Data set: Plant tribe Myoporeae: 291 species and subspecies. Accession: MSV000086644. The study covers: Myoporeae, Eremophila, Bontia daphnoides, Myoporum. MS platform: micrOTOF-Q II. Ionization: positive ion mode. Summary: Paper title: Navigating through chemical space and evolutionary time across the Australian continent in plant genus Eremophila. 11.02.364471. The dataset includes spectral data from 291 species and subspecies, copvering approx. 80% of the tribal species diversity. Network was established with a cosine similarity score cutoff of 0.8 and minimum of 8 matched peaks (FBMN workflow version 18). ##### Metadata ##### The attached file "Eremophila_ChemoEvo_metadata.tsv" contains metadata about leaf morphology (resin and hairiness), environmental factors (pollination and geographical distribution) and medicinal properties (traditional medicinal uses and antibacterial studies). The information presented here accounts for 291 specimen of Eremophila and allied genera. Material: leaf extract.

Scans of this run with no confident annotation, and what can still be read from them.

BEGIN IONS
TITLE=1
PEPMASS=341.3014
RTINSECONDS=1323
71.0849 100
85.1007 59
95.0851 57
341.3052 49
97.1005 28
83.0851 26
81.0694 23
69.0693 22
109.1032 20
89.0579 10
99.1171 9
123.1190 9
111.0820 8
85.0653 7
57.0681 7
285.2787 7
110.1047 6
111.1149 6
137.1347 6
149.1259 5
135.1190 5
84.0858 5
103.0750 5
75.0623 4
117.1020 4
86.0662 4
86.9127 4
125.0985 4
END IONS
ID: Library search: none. Tentative formulas, best first: C20H41N2S+, score 0.08. Low-mass fragments fit 97.1005 C7H13+, 85.1007 C6H13+, 71.0849 C5H11+.

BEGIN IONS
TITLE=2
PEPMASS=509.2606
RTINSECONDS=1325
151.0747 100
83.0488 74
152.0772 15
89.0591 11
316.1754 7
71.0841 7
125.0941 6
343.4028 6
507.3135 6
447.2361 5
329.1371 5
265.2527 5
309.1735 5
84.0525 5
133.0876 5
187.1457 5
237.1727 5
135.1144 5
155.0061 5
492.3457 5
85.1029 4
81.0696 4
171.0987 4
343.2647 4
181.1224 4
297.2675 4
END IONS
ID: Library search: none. Formula: undetermined. Low-mass fragments fit 89.0591 C4H9O2+, 71.0841 C5H11+.

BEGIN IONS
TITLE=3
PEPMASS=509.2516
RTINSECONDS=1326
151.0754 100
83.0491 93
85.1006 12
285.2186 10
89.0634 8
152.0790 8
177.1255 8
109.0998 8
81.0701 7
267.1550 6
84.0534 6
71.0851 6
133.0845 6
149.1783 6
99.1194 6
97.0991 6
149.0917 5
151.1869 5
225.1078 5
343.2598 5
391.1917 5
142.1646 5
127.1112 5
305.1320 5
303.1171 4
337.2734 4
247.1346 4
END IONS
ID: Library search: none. Formula: undetermined. Low-mass fragments fit 85.1006 C6H13+, 81.0701 C6H9+, 71.0851 C5H11+.

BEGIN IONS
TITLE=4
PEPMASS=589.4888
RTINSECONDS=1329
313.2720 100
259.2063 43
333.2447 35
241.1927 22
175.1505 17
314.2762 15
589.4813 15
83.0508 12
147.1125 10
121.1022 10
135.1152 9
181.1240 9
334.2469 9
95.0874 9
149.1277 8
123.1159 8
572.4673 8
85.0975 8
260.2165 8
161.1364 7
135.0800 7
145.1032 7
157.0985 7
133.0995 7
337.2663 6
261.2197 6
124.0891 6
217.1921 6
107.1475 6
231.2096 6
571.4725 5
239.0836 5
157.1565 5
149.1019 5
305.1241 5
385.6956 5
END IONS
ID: Main product ions: 313.2720 C19H37O3+, 259.2063 C18H27O+. Likely formula C37H64O5 ([M+H]+, ion C37H65O5+). Class: Glycerolipids. (p = 0.94)

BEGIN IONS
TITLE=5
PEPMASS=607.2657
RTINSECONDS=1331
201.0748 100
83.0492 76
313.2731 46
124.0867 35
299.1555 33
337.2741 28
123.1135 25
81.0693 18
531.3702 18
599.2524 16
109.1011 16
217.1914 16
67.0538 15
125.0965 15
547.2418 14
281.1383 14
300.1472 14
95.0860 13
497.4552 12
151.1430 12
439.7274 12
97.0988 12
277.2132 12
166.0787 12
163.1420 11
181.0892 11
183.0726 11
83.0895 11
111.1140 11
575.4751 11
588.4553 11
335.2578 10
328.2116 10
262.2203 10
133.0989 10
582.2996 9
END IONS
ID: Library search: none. Formula: undetermined. Losses from the precursor: C2H4O2 to 547.2418. Low-mass fragments fit 109.1011 C8H13+, 95.0860 C7H11+.

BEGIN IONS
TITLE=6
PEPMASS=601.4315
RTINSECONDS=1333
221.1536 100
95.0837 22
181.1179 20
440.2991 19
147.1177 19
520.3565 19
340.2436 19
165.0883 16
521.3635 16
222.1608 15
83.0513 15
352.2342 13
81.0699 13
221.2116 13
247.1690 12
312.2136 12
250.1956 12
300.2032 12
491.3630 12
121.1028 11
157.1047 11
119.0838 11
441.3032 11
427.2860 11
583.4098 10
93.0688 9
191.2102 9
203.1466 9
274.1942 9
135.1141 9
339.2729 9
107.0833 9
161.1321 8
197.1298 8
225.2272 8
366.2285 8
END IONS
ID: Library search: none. Formula: undetermined. Low-mass fragments fit 161.1321 C12H17+, 81.0699 C6H9+.

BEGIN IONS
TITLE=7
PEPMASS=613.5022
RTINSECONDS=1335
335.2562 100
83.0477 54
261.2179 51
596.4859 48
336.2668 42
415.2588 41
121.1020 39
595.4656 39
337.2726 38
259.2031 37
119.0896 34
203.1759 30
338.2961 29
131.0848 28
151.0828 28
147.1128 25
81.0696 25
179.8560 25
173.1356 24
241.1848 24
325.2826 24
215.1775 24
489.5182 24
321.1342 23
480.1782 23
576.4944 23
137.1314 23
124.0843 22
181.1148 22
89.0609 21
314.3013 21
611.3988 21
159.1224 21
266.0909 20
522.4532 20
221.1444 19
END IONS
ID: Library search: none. Formula: undetermined. Low-mass fragments fit 159.1224 C6H15N4O+, 121.1020 C9H13+, 89.0609 C4H9O2+. Often a marker: 89.0609 (polyethylene glycol unit); isomers are possible.

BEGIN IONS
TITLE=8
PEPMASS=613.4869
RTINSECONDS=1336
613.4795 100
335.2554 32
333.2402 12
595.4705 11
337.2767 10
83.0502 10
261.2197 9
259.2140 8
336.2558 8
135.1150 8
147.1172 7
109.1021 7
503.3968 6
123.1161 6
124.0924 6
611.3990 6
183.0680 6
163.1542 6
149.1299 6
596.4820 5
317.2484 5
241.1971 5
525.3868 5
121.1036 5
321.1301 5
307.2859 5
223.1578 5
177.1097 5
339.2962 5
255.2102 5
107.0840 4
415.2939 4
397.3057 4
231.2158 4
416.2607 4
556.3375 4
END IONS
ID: Fragment formulas: 595.4705 C39H63O4+, 335.2554 C21H35O3+, 333.2402 C21H33O3+. Likely formula C39H64O5 ([M+H]+, ion C39H65O5+).

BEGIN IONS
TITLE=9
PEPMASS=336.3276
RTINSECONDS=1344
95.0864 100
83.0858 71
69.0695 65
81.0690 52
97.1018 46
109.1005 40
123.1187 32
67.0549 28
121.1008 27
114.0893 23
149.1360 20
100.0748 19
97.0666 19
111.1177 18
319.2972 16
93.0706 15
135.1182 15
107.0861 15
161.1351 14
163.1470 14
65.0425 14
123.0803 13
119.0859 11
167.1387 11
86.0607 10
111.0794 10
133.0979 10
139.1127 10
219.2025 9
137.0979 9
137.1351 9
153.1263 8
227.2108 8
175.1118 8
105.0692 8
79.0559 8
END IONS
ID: Peaks explained: 95.0864 C7H11+, 83.0858 C6H11+. Ion formula C22H42NO+; adduct and structure open. (p = 0.97)

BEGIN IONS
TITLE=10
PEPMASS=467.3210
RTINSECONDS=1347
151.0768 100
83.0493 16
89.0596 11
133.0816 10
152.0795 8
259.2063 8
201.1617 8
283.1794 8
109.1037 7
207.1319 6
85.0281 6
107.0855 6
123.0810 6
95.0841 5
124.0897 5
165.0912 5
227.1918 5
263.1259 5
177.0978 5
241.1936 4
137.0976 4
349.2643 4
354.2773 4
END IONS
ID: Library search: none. Formula: undetermined. Low-mass fragments fit 107.0855 C8H11+, 89.0596 C4H9O2+.

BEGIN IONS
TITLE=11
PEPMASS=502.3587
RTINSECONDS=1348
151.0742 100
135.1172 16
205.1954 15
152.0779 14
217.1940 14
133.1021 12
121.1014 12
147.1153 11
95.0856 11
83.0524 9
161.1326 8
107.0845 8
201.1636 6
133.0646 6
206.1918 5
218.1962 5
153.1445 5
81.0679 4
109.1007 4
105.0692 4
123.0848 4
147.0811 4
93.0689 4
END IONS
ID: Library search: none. Formula: undetermined. Low-mass fragments fit 135.1172 C10H15+, 121.1014 C9H13+, 95.0856 C7H11+.

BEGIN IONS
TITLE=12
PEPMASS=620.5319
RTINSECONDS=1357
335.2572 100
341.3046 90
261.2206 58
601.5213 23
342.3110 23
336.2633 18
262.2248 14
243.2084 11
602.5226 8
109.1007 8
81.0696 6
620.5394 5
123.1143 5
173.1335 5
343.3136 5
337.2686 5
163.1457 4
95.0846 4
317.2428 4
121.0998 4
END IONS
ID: Tentative composition C39H71O5+.

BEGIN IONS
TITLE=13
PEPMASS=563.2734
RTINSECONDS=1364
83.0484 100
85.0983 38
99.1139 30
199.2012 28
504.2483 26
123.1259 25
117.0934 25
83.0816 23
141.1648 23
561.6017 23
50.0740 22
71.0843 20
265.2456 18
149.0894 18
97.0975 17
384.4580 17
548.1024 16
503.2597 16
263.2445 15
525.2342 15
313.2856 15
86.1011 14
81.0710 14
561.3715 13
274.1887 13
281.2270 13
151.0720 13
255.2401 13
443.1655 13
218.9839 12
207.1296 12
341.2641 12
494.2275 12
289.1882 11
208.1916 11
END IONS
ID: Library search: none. Formula: undetermined. Low-mass fragments fit 141.1648 C10H21+, 81.0710 C6H9+, 71.0843 C5H11+.

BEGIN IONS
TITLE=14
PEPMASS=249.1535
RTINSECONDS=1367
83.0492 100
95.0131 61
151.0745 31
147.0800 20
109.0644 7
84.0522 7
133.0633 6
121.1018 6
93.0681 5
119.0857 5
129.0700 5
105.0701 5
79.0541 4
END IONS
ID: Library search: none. Formula: undetermined.

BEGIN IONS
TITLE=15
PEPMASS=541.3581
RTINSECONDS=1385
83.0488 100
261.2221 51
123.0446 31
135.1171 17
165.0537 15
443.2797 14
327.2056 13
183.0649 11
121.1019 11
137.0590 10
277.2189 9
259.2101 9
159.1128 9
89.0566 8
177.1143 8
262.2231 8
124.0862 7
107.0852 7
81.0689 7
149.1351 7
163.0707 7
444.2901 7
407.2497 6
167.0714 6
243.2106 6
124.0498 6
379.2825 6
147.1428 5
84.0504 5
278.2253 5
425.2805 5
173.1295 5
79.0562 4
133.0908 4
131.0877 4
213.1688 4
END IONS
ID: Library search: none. Formula: undetermined. Low-mass fragments fit 135.1171 C10H15+, 121.1019 C9H13+.

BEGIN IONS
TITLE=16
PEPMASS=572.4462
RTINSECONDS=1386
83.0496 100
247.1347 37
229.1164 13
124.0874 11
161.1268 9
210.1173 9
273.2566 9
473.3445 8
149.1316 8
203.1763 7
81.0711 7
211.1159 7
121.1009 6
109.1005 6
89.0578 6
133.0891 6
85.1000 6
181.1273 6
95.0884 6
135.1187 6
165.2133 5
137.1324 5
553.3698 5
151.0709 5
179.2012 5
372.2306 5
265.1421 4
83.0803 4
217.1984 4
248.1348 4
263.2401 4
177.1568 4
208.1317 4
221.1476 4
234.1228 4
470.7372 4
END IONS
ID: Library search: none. Formula: undetermined. Low-mass fragments fit 121.1009 C9H13+, 85.1000 C6H13+, 81.0711 C6H9+.
